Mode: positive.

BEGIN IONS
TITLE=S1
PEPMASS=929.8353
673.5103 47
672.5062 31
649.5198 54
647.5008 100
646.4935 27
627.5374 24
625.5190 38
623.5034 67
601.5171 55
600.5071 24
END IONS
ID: Formula: undetermined. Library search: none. The spectrum may be mixed. Retention time: 996 s. CE 25.

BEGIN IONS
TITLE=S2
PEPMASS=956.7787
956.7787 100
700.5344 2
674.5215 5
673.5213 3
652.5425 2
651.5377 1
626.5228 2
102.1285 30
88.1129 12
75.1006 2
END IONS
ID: Best ion formula, uncertain: C61H104NaO6+. The selected precursor is its M+1 isotope peak. The spectrum may be mixed. Retention time: 1002 s. CE 25.

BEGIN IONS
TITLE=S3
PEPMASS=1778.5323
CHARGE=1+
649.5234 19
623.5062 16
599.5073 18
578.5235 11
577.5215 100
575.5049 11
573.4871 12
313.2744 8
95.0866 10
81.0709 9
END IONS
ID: Best ion formula, uncertain: C118H201O10+. This ion alone may not settle the call. Some main peaks are unassigned, so the spectrum may be mixed. Retention time: 996 s. CE 25.

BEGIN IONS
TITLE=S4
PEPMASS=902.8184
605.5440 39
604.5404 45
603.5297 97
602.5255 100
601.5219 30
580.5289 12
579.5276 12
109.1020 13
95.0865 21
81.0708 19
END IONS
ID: The ion is C57H108NO6+. This scan alone may not settle the call. Retention time: 1005 s. CE 25.

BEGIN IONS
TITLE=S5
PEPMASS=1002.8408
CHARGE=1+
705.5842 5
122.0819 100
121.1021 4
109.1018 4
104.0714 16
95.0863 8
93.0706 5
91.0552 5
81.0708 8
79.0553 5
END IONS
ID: Best ion formula, uncertain: C65H110NO6+. The selected precursor is its M+2 isotope peak. Retention time: 1003 s. CE 25.

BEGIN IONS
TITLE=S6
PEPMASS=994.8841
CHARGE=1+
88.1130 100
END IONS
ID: Best ion formula, uncertain: C64H116NO6+. This scan alone may not settle the call. Retention time: 998 s. CE 25.

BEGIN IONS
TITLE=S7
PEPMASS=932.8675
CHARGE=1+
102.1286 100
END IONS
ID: Best ion formula, uncertain: C59H114NO6+. Class: Glycerolipids. This scan alone may not settle the call. Retention time: 1006 s. CE 25.

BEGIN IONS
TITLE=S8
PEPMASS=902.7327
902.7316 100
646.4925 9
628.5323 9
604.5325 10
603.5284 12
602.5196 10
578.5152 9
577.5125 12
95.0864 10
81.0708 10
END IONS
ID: Best ion formula, uncertain: C57H98NaO6+. The selected precursor is its M+1 isotope peak. The spectrum may be mixed. Retention time: 995 s. CE 25.

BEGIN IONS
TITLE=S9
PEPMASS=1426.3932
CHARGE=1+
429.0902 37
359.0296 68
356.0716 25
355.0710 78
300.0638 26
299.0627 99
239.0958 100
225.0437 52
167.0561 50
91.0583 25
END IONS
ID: Likely siloxane background ion. Retention time: 997 s. CE 25.

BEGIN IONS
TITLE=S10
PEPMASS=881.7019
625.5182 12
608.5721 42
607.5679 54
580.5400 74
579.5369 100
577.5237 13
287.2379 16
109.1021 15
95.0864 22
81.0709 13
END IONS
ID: Best ion formula, uncertain: C54H98KO6+. This ion alone may not settle the call. The spectrum may be mixed. Retention time: 1000 s. CE 25.
Fragment ions: 81.0709 C6H9+; 95.0864 C7H11+; 109.1021 C8H13+; 577.5237 C37H69O4+

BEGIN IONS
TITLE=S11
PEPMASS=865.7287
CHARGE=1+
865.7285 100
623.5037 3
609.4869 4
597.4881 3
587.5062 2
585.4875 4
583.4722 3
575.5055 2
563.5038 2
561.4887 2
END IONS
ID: The ion is C54H98NaO6+. Retention time: 1000 s. CE 25.

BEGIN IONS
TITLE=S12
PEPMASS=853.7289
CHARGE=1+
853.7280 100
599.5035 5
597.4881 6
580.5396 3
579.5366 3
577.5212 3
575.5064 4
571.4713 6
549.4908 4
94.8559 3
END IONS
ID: The ion is C53H98NaO6+. Retention time: 1005 s. CE 25.
Fragment ions: 577.5212 C35H70NaO4+; 579.5366 C35H72NaO4+; 597.4881 C37H66NaO4+; 853.7280 precursor

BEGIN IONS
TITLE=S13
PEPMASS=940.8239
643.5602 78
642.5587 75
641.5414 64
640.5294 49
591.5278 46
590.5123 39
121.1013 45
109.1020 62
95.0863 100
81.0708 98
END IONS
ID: Best ion formula, uncertain: C60H108NO6+. The selected precursor is its M+2 isotope peak. Retention time: 1004 s. CE 25.

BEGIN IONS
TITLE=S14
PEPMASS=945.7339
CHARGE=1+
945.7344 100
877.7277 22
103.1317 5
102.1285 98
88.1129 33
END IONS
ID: The ion is C59H102KO6+. This ion alone may not settle the call. Some main peaks are unassigned, so the spectrum may be mixed. Retention time: 1002 s. CE 25.

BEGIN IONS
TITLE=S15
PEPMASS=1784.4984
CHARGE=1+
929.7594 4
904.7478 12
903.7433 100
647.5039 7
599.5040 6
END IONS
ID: The ion is C114H200NaO12+. This ion alone may not settle the call. Some main peaks are unassigned, so the spectrum may be mixed. Retention time: 1003 s. CE 25.

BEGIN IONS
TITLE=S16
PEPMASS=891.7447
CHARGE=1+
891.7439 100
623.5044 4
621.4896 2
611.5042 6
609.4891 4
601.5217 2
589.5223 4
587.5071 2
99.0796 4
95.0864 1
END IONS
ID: Best ion formula, uncertain: C56H100NaO6+. Retention time: 1001 s. CE 25.
Fragment ions: 95.0864 C7H11+; 601.5217 C37H70NaO4+; 609.4891 C38H66NaO4+; 611.5042 C38H68NaO4+; 621.4896 C39H66NaO4+; 623.5044 C39H68NaO4+; 891.7439 precursor

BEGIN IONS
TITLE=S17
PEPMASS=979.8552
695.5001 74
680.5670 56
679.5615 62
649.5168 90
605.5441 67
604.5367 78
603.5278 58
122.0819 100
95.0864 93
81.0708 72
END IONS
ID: The ion is C63H112NO6+. The selected precursor is its M+1 isotope peak. Retention time: 1005 s. CE 25.

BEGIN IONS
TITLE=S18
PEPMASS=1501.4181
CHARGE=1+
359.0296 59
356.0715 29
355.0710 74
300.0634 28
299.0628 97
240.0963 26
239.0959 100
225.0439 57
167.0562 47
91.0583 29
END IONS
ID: Likely siloxane background ion. Retention time: 1007 s. CE 25.

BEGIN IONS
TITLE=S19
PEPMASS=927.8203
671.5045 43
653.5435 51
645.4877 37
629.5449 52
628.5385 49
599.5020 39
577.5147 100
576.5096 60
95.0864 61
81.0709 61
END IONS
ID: The ion is C58H107N2O6+. This ion alone may not settle the call. Retention time: 998 s. CE 25.
Fragment ions: 81.0709 C6H9+; 95.0864 C7H11+; 629.5449 C40H71NO4+•; 645.4877 C38H65N2O6+; 653.5435 C42H71NO4+•

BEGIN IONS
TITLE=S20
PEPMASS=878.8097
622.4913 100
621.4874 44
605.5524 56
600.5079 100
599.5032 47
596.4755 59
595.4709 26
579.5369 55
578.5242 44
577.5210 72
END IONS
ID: Best ion formula, uncertain: C55H106NO6+. The selected precursor is its M+2 isotope peak. The spectrum may be mixed. Retention time: 997 s. CE 25.

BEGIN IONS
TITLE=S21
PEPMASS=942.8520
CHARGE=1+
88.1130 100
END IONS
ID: Best ion formula, uncertain: C60H112NO6+. This scan alone may not settle the call. Retention time: 995 s. CE 25.

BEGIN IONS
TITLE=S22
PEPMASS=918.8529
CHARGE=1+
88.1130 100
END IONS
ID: Best ion formula, uncertain: C58H112NO6+. Retention time: 1005 s. CE 25.

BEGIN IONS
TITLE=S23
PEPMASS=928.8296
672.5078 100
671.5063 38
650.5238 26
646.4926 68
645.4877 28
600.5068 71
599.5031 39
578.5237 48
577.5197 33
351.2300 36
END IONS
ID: Best ion formula, uncertain: C59H108NO6+. The selected precursor is its M+2 isotope peak. The spectrum may be mixed. Retention time: 997 s. CE 25.

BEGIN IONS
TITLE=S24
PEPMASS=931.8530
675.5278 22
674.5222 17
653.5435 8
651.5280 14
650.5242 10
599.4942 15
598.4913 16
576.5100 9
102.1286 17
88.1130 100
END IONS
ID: The ion is C59H112NO6+. The selected precursor is its M+1 isotope peak. The spectrum may be mixed. Retention time: 998 s. CE 25.

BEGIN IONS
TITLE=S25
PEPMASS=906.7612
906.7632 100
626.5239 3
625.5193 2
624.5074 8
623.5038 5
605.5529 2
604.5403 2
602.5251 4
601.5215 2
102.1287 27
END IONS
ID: The ion is C57H102NaO6+. The selected precursor is its M+1 isotope peak. The spectrum may be mixed. Retention time: 1007 s. CE 25.

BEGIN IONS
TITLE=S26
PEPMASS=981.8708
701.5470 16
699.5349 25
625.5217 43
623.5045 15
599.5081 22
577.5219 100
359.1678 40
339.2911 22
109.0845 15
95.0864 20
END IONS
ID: Best ion formula, uncertain: C63H114NO6+. Retention time: 1003 s. CE 25.

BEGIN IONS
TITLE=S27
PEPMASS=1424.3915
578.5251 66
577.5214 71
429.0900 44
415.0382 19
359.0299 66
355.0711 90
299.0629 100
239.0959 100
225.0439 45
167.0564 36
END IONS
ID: Likely siloxane background ion. Retention time: 997 s. CE 25.

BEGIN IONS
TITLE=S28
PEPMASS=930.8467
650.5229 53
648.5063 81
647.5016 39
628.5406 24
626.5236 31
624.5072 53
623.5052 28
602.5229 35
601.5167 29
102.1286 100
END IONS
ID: The ion is C57H113NNaO6+. This ion alone may not settle the call. The spectrum may be mixed. Retention time: 996 s. CE 25.

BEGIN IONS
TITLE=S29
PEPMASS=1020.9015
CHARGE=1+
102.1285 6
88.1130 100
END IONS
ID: Low-mass fragments fit 102.1285 C6H16N+, 88.1130 C5H14N+. Formula: undetermined. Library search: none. Retention time: 1000 s. CE 25.

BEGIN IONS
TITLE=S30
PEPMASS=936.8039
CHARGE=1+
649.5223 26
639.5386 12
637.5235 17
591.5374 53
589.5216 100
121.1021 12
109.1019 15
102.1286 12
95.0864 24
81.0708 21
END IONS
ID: The ion is C60H106NO6+. Retention time: 1001 s. CE 25.

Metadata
Species: Mus musculus
Acquired on: Thermo Q Exactive Plus Orbitrap
Sample metadata: genotype: wild type; treatment: high-fat diet; method: positive mode, reversed phase C18; time: 16 weeks; material: liver; chromatography: Reversed phase; ACQUITY UPLC CSH C18 (100 x 2.1mm,1.7um)
Dataset: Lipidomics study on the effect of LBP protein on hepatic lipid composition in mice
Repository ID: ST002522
